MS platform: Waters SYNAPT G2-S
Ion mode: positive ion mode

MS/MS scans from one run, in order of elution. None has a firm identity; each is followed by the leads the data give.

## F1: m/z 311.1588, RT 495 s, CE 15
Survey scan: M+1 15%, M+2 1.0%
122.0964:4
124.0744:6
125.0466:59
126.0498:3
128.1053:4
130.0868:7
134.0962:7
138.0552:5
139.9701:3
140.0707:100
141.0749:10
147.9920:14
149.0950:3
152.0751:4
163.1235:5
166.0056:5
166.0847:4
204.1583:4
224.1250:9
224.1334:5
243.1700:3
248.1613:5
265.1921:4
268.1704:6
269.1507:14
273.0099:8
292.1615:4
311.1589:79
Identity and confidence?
C15H23N2O5+; most likely C15H22N2O5 as [M+H]+. No structure assigned. Likely class: Carboxylic acids and derivatives. Confidence 0.83.
Peak formulas, by exact mass: 125.0466: C6H7NO2+•; 130.0868: C6H12NO2+; 134.0962: C9H12N+; 138.0552: C7H8NO2+; 140.0707: C7H10NO2+; 163.1235: C10H15N2+; 311.1589: C15H23N2O5+ precursor

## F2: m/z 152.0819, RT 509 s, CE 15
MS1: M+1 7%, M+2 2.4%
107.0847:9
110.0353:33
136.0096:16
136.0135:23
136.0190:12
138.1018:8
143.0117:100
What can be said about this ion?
Losses from the precursor: C3H6 to 110.0353. Low-mass fragments fit 110.0353 C4H4N3O+.

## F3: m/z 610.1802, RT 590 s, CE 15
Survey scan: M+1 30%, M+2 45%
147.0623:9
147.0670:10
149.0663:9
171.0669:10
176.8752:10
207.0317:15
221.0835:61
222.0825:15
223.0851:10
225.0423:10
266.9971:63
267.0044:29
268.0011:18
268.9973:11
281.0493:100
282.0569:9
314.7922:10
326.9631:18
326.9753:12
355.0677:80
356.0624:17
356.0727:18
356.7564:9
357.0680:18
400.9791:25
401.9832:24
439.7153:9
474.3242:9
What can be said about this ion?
Low-mass fragments fit 171.0669 C9H7N4+, 147.0670 C7H7N4+.

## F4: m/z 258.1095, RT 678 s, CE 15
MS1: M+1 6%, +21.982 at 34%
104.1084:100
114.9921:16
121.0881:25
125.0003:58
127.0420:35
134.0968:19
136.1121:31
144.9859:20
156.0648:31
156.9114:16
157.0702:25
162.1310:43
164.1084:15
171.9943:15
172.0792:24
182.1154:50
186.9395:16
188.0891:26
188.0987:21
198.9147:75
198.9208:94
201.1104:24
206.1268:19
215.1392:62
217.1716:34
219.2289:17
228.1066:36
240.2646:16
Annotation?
Best ion formula, uncertain: C8H21NO6P+. A better scan would help confirm this. Some main peaks are unassigned, so the spectrum may be mixed.

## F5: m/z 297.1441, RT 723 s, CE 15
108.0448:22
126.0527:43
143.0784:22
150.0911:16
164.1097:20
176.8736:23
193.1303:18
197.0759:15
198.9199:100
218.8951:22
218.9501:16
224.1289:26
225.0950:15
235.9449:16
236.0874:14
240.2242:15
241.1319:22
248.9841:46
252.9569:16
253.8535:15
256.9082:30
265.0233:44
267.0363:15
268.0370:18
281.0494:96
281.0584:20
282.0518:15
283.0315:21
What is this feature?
Low-mass fragments fit 150.0911 C9H12NO+, 108.0448 C6H6NO+. The spectrum may be mixed.

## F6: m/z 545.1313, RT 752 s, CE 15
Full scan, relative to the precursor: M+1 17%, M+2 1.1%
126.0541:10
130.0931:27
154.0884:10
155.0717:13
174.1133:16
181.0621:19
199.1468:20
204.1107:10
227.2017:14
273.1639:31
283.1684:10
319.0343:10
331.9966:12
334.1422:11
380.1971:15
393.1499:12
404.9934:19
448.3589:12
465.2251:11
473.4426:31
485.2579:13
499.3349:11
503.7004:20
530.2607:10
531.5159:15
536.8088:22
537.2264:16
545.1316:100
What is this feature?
No confident match or formula.

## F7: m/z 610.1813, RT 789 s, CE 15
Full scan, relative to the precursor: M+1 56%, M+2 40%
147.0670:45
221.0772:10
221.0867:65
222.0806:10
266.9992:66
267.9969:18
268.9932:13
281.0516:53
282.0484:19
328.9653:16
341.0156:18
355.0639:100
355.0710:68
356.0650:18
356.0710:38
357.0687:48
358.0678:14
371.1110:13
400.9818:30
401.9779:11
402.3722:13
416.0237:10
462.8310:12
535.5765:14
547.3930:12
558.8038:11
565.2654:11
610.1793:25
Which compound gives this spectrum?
Low-mass fragments fit 147.0670 C7H7N4+.

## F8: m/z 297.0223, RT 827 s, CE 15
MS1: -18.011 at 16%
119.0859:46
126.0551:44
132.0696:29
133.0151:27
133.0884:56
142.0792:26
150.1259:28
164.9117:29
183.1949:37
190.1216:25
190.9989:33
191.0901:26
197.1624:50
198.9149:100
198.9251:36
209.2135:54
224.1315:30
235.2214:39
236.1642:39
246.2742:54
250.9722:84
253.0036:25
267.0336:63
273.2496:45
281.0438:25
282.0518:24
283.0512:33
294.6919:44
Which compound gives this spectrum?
No confident match or formula.

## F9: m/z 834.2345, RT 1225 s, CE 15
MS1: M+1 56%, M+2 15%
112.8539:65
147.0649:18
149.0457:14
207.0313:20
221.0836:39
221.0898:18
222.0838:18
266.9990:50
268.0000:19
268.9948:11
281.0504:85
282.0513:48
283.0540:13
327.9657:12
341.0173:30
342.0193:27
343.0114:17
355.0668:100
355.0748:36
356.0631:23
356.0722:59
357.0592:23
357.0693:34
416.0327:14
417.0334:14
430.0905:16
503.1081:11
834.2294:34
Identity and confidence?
Low-mass fragments fit 149.0457 C6H5N4O+, 147.0649 C6H11O4+.

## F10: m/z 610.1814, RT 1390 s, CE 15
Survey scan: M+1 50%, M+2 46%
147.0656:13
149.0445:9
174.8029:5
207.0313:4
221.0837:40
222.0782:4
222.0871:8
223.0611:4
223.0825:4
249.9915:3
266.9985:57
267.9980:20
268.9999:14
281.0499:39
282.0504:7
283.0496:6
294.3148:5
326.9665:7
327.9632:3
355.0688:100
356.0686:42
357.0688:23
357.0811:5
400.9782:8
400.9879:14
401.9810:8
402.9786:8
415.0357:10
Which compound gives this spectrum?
Low-mass fragments fit 149.0445 C5H9O5+, 147.0656 C6H11O4+.

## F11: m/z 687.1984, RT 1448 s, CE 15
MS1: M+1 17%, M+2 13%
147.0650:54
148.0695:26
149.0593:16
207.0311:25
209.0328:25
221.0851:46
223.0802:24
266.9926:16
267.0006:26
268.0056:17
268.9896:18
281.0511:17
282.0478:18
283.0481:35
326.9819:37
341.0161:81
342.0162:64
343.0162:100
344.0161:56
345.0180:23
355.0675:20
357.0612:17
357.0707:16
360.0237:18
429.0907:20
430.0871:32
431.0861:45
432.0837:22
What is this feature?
Low-mass fragments fit 147.0650 C6H11O4+.

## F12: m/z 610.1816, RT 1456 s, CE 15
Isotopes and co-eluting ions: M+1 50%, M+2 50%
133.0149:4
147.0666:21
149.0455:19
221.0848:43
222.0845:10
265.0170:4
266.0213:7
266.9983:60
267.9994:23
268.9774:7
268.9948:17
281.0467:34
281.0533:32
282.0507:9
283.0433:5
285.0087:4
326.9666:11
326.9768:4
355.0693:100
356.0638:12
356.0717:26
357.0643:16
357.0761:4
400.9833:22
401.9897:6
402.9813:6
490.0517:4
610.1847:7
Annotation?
Low-mass fragments fit 149.0455 C6H5N4O+, 147.0666 C7H7N4+.
